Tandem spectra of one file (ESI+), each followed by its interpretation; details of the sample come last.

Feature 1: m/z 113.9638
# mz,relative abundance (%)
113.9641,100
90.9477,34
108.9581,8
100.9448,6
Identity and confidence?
Likely inorganic or metal-containing ion. It comes off at 888 s.

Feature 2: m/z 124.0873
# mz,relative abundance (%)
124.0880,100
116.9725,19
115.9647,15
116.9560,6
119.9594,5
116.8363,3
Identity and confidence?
Tentative composition C6H10N3+. It comes off at 880 s.

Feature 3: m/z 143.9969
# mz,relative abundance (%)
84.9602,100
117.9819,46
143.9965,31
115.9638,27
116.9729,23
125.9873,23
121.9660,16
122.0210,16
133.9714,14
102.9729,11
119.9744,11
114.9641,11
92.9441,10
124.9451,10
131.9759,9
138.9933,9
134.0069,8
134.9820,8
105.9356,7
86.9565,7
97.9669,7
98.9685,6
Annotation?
Likely inorganic or metal-containing ion. It comes off at 886 s.

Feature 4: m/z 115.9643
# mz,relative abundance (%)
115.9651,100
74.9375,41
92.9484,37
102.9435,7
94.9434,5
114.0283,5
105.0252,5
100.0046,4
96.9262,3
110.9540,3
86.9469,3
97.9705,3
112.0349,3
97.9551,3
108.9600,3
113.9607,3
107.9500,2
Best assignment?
Likely inorganic or metal-containing ion. It comes off at 883 s.

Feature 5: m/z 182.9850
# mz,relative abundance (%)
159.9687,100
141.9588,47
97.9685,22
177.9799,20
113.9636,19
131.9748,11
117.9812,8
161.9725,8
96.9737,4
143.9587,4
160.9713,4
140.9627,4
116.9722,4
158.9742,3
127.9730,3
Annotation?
Likely inorganic or metal-containing ion. It comes off at 885 s.

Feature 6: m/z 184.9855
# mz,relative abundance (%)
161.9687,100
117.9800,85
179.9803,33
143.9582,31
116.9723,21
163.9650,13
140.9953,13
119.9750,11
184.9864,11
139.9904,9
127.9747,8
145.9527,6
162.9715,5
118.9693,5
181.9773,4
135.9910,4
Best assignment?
Likely inorganic or metal-containing ion. It comes off at 881 s.

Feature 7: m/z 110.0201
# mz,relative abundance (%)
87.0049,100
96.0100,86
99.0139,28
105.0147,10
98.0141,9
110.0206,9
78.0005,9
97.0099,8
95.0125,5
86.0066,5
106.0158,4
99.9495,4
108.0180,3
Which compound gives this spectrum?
Probably not a sample metabolite as such: magnesium adduct ion, MgC2H7O2Na+. A better scan would help confirm this. It comes off at 888 s.

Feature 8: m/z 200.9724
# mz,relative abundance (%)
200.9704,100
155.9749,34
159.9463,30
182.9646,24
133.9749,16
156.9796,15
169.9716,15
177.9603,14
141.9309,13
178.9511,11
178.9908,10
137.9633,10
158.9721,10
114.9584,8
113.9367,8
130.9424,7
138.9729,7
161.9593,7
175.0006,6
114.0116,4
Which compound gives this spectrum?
Likely inorganic or metal-containing ion. A better scan would help confirm this. It comes off at 880 s.

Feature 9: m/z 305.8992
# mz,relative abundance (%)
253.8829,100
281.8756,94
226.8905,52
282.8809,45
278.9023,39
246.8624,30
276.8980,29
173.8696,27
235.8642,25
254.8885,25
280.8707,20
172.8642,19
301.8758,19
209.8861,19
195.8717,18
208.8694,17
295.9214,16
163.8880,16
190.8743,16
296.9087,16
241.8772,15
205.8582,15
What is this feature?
Likely inorganic or metal-containing ion. A better scan would help confirm this. It comes off at 892 s.

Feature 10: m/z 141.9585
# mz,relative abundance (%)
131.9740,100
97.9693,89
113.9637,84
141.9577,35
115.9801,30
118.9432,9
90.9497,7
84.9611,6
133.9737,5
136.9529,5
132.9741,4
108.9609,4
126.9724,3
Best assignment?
Likely inorganic or metal-containing ion. It comes off at 887 s.

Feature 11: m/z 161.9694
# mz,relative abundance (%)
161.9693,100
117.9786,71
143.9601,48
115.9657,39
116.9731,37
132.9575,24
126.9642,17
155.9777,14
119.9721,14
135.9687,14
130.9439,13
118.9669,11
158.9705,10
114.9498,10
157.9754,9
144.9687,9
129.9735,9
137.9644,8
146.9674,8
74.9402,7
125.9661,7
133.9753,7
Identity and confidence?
Likely inorganic or metal-containing ion. It comes off at 881 s.

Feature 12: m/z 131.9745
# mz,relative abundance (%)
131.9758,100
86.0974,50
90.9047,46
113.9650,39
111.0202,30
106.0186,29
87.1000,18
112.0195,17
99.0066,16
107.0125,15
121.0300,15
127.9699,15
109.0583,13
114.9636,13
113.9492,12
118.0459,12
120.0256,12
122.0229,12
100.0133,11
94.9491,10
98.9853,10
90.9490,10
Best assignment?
Probably not a sample metabolite as such: iron adduct ion, FeC2H6NO2+. A better scan would help confirm this. It comes off at 886 s.

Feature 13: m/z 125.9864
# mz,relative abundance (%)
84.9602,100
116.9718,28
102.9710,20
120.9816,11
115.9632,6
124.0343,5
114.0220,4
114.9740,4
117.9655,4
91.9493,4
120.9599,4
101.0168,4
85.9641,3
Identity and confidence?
Likely inorganic or metal-containing ion. It comes off at 894 s.

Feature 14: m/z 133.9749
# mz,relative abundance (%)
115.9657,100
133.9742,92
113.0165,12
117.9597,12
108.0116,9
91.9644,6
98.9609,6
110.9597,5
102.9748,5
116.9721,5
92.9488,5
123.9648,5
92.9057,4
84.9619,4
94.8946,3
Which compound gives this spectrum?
Likely inorganic or metal-containing ion. It comes off at 882 s.

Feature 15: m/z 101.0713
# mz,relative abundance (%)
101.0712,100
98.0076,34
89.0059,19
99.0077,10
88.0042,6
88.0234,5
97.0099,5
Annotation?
Tentative composition C4H9N2O+. A better scan would help confirm this. It comes off at 879 s.

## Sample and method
Organism or sample type: Mus musculus
Acquired on: Bruker impact HD (Q-TOF)
Preparation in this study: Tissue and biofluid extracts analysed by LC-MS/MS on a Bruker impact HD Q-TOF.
Treatment: poly(I:C) (maternal immune stimulation)
Time: embryonic day 17.5
Dataset: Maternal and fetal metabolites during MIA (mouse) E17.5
Keywords: Microbiome, pregnancy, fetomaternal
Accession: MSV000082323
